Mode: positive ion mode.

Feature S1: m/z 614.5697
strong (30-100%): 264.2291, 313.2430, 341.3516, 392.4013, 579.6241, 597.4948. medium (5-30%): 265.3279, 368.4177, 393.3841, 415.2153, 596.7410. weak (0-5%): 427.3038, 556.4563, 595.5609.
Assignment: The ion is C37H76NO5+. A better scan would help confirm this. Retention time: 1447 s.

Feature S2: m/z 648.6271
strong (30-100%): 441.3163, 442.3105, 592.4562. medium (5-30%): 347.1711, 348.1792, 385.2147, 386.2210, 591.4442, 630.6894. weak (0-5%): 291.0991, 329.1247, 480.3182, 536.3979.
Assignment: The ion is C42H82NO3+. A better scan would help confirm this. Retention time: 1468 s.

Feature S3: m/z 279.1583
strong (30-100%): 149.0233 [C8H5O3+]. medium (5-30%): 262.1792.
Assignment: Ion C16H23O4+, likely [M+H]+ of C16H22O4; structure open. Class: Benzene and substituted derivatives. Retention time: 1471 s.
Chance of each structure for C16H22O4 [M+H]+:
- Dibutyl phthalate, CCCCOC(=O)c1ccccc1C(=O)OCCCC (30%)
- Diisobutyl phthalate, CC(C)COC(=O)c1ccccc1C(=O)OCC(C)C (11%)
- MEHP, CCCCC(CC)COC(=O)c1ccccc1C(=O)O (7%)
- Octyl hydrogen phthalate, CCCCCCCCOC(=O)c1ccccc1C(=O)O (5%)
- none of these (47%)

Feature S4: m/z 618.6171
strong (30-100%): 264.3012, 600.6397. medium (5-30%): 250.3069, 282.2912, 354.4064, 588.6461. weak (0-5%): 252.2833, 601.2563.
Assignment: Ion formula probably C41H80NO2+. A better scan would help confirm this. Much of the strong signal is not assigned to this ion. Retention time: 1484 s.

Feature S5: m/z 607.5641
strong (30-100%): 95.0854 [C7H11+], 607.5664 [precursor]. medium (5-30%): 97.1010 [C7H13+], 109.1011 [C8H13+], 111.1168 [C8H15+], 123.1168 [C9H15+], 137.1326 [C10H17+], 267.2686 [C18H35O+]. weak (0-5%): 96.0887, 98.1042, 110.1046, 124.1201, 125.1326 [C9H17+], 151.1484 [C11H19+], 165.1637 [C12H21+], 179.1796, 193.1956, 207.2112, 249.2578 [C18H33+], 268.2722, 341.3044.
Assignment: The ion is C39H75O4+. Class: Glycerolipids. Retention time: 1492 s.

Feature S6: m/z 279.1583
strong (30-100%): 149.0233 [C8H5O3+]. medium (5-30%): 262.1802. weak (0-5%): 128.9537.
Assignment: Ion C16H23O4+, likely [M+H]+ of C16H22O4; structure open. Class: Benzene and substituted derivatives. Retention time: 1496 s.
Chance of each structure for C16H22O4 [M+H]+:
- Dibutyl phthalate, CCCCOC(=O)c1ccccc1C(=O)OCCCC (30%)
- Diisobutyl phthalate, CC(C)COC(=O)c1ccccc1C(=O)OCC(C)C (11%)
- MEHP, CCCCC(CC)COC(=O)c1ccccc1C(=O)O (7%)
- Octyl hydrogen phthalate, CCCCCCCCOC(=O)c1ccccc1C(=O)O (5%)
- none of these (47%)

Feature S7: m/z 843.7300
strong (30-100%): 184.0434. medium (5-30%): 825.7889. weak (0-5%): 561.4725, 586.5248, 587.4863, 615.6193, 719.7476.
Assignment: Probably SM 44:1;O2, C49H99N2O6P, as [M+H]+. A better scan would help confirm this. Retention time: 1503 s.

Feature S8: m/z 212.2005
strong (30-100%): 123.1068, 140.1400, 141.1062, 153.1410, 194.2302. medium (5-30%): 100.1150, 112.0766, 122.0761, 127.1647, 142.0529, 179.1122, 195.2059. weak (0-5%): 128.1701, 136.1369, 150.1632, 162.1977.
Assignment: Ion formula probably C13H26NO+. A better scan would help confirm this. Much of the strong signal is not assigned to this ion. Retention time: 1505 s.

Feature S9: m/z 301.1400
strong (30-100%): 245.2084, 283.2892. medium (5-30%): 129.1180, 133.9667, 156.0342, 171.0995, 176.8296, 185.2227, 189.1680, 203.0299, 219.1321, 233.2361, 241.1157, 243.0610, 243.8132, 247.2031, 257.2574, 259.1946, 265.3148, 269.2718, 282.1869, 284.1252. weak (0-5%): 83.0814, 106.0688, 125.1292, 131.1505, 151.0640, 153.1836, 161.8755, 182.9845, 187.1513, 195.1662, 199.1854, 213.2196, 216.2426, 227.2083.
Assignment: The ion is C16H22NaO4+. This ion alone may not settle the call. Much of the strong signal is not assigned to this ion. Retention time: 1515 s.

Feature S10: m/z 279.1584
strong (30-100%): 149.0234 [C8H5O3+]. medium (5-30%): 95.0851 [C7H11+], 109.1017 [C8H13+], 262.1802. weak (0-5%): 128.9537.
Assignment: Ion C16H23O4+, likely [M+H]+ of C16H22O4; structure open. Class: Benzene and substituted derivatives. Retention time: 1521 s.
Chance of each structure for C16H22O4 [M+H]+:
- Dibutyl phthalate, CCCCOC(=O)c1ccccc1C(=O)OCCCC (30%)
- Diisobutyl phthalate, CC(C)COC(=O)c1ccccc1C(=O)OCC(C)C (11%)
- MEHP, CCCCC(CC)COC(=O)c1ccccc1C(=O)O (7%)
- Octyl hydrogen phthalate, CCCCCCCCOC(=O)c1ccccc1C(=O)O (5%)
- none of these (47%)

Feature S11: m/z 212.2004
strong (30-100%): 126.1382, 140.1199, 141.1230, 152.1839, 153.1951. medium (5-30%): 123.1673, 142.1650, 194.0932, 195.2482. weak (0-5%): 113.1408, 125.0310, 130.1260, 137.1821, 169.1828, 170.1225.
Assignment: Ion formula probably C13H26NO+. Much of the strong signal is not assigned to this ion. Retention time: 1531 s.

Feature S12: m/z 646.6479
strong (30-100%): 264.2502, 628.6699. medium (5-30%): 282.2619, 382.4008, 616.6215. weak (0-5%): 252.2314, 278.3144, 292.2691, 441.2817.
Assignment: Ion formula probably C43H84NO2+. A better scan would help confirm this. Much of the strong signal is not assigned to this ion. Retention time: 1536 s.

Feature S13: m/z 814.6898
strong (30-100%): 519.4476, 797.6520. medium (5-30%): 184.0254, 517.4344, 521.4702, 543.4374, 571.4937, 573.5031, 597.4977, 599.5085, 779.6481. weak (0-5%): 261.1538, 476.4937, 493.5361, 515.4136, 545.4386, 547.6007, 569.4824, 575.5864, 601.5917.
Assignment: Ion formula probably C51H92NO6+. Retention time: 1537 s.

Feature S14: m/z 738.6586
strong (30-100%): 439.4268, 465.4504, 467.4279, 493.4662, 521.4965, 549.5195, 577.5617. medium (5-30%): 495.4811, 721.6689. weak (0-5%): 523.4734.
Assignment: The ion is C45H88NO6+. A better scan would help confirm this. Retention time: 1548 s.

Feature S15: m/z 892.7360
strong (30-100%): 595.5333 [C40H69NO2+•], 597.5452 [C37H73O5+], 875.7776. medium (5-30%): 593.5649 [C42H73O+], 599.5275, 857.7648. weak (0-5%): 337.2910, 577.5341, 601.5834, 619.6031 [C41H79O3+].
Assignment: Ion formula probably C57H98NO6+. Retention time: 1553 s.

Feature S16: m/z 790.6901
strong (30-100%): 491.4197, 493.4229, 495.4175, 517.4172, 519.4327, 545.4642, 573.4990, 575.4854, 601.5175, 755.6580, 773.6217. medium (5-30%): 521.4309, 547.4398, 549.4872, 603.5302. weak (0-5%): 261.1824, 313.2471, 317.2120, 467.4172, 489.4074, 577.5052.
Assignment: The ion is C49H92NO6+. Retention time: 1561 s.

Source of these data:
Instrument: LTQ Velos ETD
Run type: pooled QC
Method: LC-MS/MS lipidomics, positive mode
Project: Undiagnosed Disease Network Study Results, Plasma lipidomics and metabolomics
